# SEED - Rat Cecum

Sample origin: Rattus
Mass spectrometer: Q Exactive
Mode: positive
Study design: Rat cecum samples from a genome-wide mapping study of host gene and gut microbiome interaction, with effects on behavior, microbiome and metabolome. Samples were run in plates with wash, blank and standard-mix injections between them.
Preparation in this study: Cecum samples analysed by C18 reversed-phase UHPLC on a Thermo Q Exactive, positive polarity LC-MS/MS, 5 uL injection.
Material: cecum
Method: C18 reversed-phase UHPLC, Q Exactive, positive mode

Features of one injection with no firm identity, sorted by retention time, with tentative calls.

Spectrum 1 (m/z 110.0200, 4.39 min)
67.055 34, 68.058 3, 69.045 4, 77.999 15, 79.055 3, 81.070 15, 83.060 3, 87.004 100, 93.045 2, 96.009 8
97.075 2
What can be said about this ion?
Probably not a sample metabolite as such: magnesium adduct ion, MgC2H4N3O+. A better scan would help confirm this. Confidence 0.90.

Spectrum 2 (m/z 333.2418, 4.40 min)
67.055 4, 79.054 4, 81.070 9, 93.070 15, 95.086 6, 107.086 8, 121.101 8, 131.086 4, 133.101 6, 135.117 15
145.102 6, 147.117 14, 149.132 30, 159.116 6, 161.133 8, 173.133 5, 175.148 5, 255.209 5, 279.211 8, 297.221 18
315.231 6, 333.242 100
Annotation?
Neutral losses: H2O to 315.231, 2 H2O to 297.221, 3 H2O to 279.211. Assigned ions: 297.221 C21H29O+, 149.132 C11H17+. Tentatively Alfaxalone, CC(=O)C1CCC2C3CCC4CC(O)CCC4(C)C3C(=O)CC12C (C21H32O3, [M+H]+). Confidence 0.54.
Possible structures for C21H32O3 [M+H]+ (probability): Alfaxalone, CC(=O)C1CCC2C3CCC4CC(O)CCC4(C)C3C(=O)CC12C: 0.54; CC12CCC(O)CC1CCC1C2=CCC2(C)C(C(=O)CO)CCC12: 0.15; CC(=O)C12OC1CC1C3CCC4CC(O)CCC4(C)C3CCC12C: 0.04; CC12CC3OC3CC1CCC1C2CCC2(C)C(C(=O)CO)CCC12: 0.03; something else: 0.24

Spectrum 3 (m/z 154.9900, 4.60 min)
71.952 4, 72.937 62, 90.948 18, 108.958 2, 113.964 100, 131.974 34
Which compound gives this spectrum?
Likely inorganic or metal-containing ion. Confidence 0.80.

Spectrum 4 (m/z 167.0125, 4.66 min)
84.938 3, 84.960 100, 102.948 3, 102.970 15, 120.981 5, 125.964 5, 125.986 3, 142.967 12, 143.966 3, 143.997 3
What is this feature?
Likely inorganic or metal-containing ion. Confidence 0.80.

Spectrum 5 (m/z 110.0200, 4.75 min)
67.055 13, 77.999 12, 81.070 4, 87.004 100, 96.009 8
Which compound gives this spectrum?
Probably not a sample metabolite as such: magnesium adduct ion, MgC2H4N3O+. A better scan would help confirm this. Confidence 0.90.

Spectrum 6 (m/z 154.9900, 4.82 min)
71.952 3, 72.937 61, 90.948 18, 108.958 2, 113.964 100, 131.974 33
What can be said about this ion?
Likely inorganic or metal-containing ion. Confidence 0.80.

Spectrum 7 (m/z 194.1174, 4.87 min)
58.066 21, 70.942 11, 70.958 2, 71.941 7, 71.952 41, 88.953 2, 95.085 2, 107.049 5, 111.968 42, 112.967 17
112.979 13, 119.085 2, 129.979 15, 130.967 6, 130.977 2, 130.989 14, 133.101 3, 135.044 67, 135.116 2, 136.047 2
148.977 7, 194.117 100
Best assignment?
Neutral losses: C3H9N to 135.044. Main product ions: 135.044 C8H7O2+, 133.101 C10H13+, 107.049 C7H7O+, 58.066 C3H8N+. C11H16NO2+; most likely C11H16NO2 as [M]+. No structure assigned.

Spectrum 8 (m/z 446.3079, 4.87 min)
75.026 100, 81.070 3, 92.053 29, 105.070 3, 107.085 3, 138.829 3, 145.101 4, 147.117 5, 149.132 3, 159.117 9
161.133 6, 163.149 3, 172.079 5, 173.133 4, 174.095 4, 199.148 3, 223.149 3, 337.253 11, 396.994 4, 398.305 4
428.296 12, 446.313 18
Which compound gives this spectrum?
Main product ions: 428.296 C27H42NOS+, 337.253 C24H33O+, 92.053 C3H10NS+, 75.026 C3H7S+. Tentative composition C27H44NO2S+. Confidence 0.72.
Possible structures (probability): CSCCNC(=O)CCC(C)C1CCC2C3C(O)C(O)C4CC(O)CCC4(C)C3CCC12C as [M+H-2H2O]+: 0.17; CSCCNC(=O)CCC(C)C1CCC2C3C(O)CC4CC(=O)CCC4(C)C3CCC12C as [M+H-H2O]+ (in silico): 0.06; something else: 0.77

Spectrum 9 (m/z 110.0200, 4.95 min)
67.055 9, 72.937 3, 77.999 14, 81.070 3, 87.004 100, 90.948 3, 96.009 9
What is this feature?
Probably not a sample metabolite as such: magnesium adduct ion, MgC2H4N3O+. A better scan would help confirm this. Confidence 0.90.

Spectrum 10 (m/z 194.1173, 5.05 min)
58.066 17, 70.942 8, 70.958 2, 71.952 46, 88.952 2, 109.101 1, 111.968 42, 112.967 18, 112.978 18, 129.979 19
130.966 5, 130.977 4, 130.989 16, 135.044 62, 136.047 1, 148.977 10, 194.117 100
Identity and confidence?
Neutral losses: C3H9N to 135.044. Fragment formulas: 135.044 C8H7O2+, 58.066 C3H8N+. C11H16NO2+; most likely C11H16NO2 as [M]+. No structure assigned.

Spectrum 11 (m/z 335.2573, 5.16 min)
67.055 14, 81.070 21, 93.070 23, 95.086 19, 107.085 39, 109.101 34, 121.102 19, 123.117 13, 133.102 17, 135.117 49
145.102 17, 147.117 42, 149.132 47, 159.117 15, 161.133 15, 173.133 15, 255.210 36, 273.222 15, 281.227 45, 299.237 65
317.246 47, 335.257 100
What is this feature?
Neutral losses: H2O to 317.246, 2 H2O to 299.237, 3 H2O to 281.227. Peaks explained: 317.246 C21H33O2+, 299.237 C21H31O+, 281.227 C21H29+, 149.132 C11H17+, 147.117 C11H15+, 135.117 C10H15+. Tentatively 11-Keto-pregnanediol, CC(O)C1CCC2C3CCC4CC(O)CCC4(C)C3C(=O)CC12C or a related isomer (C21H34O3, [M+H]+). Confidence 0.64.
Possible structures for C21H34O3 [M+H]+ (probability): 11-Keto-pregnanediol, CC(O)C1CCC2C3CCC4CC(O)CCC4(C)C3C(=O)CC12C: 0.11; something else: 0.89

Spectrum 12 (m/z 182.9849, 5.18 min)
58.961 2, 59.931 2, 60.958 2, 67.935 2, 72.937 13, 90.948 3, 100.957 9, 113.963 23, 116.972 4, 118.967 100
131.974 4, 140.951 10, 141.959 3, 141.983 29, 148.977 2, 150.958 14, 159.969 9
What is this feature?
Likely inorganic or metal-containing ion. Confidence 0.80.

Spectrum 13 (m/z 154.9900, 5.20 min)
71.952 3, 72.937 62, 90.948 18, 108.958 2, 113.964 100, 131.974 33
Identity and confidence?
Likely inorganic or metal-containing ion. Confidence 0.80.

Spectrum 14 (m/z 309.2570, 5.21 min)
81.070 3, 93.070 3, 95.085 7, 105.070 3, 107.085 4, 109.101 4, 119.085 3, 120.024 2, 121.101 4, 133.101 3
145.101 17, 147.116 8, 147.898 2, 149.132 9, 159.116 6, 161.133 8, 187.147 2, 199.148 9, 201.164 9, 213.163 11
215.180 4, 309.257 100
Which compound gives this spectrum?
Peaks explained: 213.163 C16H21+, 199.148 C15H19+, 145.101 C11H13+. Tentative composition C23H33+. Confidence 0.58.

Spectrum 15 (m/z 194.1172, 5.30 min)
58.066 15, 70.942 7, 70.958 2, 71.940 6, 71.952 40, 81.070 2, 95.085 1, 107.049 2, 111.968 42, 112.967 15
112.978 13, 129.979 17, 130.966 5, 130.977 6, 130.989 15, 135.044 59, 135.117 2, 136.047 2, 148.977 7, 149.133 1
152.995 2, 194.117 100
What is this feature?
Neutral losses: C3H9N to 135.044. Main product ions: 135.044 C8H7O2+, 107.049 C7H7O+, 58.066 C3H8N+. C11H16NO2+; most likely C11H16NO2 as [M]+. No structure assigned.

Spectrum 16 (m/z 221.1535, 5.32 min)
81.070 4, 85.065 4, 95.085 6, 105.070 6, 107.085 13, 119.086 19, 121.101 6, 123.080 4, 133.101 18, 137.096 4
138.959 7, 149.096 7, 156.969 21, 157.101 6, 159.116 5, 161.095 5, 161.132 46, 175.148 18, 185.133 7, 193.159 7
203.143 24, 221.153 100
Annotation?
Neutral losses: H2O to 203.143, CO to 193.159, CH2O2 to 175.148, C2H4O2 to 161.132. Fragment formulas: 203.143 C14H19O+, 161.132 C12H17+. C14H21O2+; most likely C14H20O2 as [M+H]+. No structure assigned. Confidence 0.87.
Possible structures for C14H20O2 [M+H]+ (probability): C=C1CCCC2(C)CC3OC(=O)CC3CC12: 0.10; something else: 0.90

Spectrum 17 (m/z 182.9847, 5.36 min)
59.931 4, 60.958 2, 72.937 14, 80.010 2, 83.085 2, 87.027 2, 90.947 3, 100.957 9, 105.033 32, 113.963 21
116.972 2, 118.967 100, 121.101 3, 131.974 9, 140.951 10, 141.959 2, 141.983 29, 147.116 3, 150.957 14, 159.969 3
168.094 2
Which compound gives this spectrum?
Likely inorganic or metal-containing ion. Confidence 0.80.

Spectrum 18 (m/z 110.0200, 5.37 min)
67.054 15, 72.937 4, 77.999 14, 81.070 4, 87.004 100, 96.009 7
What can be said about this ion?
Probably not a sample metabolite as such: magnesium adduct ion, MgC2H4N3O+. A better scan would help confirm this. Confidence 0.90.

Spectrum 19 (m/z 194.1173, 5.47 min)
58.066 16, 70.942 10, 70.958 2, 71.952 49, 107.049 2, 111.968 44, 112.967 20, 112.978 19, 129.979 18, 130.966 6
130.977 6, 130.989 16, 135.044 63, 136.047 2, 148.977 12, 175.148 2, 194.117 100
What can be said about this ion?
Neutral losses: C3H9N to 135.044. Main product ions: 135.044 C8H7O2+, 58.066 C3H8N+. C11H16NO2+; most likely C11H16NO2 as [M]+. No structure assigned.

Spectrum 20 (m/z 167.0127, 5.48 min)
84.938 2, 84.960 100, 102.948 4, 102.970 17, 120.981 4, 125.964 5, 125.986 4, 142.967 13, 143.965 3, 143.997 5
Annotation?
Likely inorganic or metal-containing ion. Confidence 0.80.

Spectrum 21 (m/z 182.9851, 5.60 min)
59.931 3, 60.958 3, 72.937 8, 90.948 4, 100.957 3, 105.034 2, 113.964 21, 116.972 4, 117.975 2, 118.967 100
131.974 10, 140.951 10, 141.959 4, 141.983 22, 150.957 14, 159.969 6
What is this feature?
Likely inorganic or metal-containing ion. Confidence 0.80.

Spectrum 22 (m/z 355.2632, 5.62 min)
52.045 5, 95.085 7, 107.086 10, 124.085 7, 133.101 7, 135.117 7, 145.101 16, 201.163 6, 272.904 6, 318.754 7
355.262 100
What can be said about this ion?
Assigned ions: 145.101 C11H13+, 133.101 C10H13+, 107.086 C8H11+, 95.085 C7H11+. Tentative composition C24H35O2+. Confidence 0.71.
Possible structures (probability): C=C=CC1(O)CCC2C3CCC4=C(CC=C(OC)C4)C3(C)CCC21CC as [M+H]+: 0.09; CC(CCC(=O)O)C1CCC2C3CCC4=CCC=CC4(C)C3=CCC12C as [M+H]+: 0.04; 3a,7k-chenodeoxy-cholic-acid, CC(CCC(=O)O)C1CCC2C3C(=O)CC4CC(O)CCC4(C)C3CCC12C as [M+H-2H2O]+: 0.03; something else: 0.84
